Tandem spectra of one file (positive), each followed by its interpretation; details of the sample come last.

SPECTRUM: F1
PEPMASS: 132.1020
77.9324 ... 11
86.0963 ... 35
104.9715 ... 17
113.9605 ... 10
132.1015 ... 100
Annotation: Ion C6H14NO2+, likely [M+H]+ of C6H13NO2; structure open. Retention 6.3 min.

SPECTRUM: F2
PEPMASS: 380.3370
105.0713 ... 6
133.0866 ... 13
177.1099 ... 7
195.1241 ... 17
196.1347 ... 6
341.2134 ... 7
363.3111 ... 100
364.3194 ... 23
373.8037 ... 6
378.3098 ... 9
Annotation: [M+NH4]+ of C20H42O5; probably 3,6,9,12-Tetraoxatetracosan-1-ol, CCCCCCCCCCCCOCCOCCOCCOCCO or a near isomer. (p = 0.83). Retention 6.5 min.
Assigned peaks: 363.3111 = C20H43O5+ (loss of NH3)
Possible structures for C20H42O5 [M+NH4]+ (probability): 0.83 3,6,9,12-Tetraoxatetracosan-1-ol, CCCCCCCCCCCCOCCOCCOCCOCCO; 0.17 not listed

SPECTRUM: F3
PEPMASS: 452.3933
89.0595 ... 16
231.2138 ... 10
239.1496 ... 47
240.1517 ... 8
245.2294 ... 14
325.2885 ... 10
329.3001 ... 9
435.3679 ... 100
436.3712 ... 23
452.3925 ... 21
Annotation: Best ion formula, uncertain: C24H54NO6+. A better scan would help confirm this. (p = 0.72). Retention 7.2 min.
Assigned peaks: 239.1496 = C10H23O6+; 435.3679 = C24H51O6+ (loss of NH3); 452.3925 = C24H54NO6+ precursor
Possible structures for C24H50O6 [M+NH4]+ (probability): 0.24 CCCCCCCCCCCCCCOCCOCCOCCOCCOCCO; 0.76 not listed

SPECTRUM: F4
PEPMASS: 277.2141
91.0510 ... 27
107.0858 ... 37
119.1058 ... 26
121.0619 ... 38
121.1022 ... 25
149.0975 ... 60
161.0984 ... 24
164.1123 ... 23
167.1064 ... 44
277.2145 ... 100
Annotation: The ion is C16H30NaO2+. Another ion of the same compound would help confirm this. Retention 7.3 min.

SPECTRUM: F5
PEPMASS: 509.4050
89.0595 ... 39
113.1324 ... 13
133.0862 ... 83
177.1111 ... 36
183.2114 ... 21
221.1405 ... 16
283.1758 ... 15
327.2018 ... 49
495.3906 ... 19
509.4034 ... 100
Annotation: Ion C27H57O8+, likely [M+H]+ of C27H56O8; structure open. (p = 0.85). Retention 6.8 min.
Assigned peaks: 113.1324 = C8H17+; 183.2114 = C13H27+; 283.1758 = C12H27O7+; 327.2018 = C14H31O8+; 495.3906 = C26H55O8+ (loss of CH2); 509.4034 = C27H57O8+ precursor
Possible structures for C27H56O8 [M+H]+ (probability): 0.27 CCCCCCCCCCCCCOCCOCCOCCOCCOCCOCCOCCO; 0.11 CC(C)CCCCCCCCCCOCCOCCOCCOCCOCCOCCOCCO; 0.62 not listed

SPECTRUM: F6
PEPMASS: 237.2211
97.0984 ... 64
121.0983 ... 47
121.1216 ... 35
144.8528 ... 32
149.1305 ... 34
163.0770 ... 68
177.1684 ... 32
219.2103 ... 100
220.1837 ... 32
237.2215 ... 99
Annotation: Best ion formula, uncertain: C16H29O+. Much of the strong signal is not assigned to this ion. Retention 7.2 min.

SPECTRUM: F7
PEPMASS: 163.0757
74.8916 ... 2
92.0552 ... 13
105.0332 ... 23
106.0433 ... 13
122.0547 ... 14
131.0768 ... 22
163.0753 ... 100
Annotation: Best ion formula, uncertain: C10H11O2+. May be an in-source fragment. Retention 7.2 min.

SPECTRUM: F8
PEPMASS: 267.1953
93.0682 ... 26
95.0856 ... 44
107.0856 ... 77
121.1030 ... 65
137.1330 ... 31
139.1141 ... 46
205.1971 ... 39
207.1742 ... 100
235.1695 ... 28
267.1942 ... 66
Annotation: The ion is C16H27O3+. Much of the strong signal is not assigned to this ion. Retention 6.1 min.

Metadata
Organism: Homo sapiens
Mass spectrometer: maXis
Preparation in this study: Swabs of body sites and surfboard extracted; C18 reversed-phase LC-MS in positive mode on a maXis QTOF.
Sample: method: C18 reversed phase, positive mode, maXis; material: skin swab: Head
Data set: Surferbiome Ireland
Accession: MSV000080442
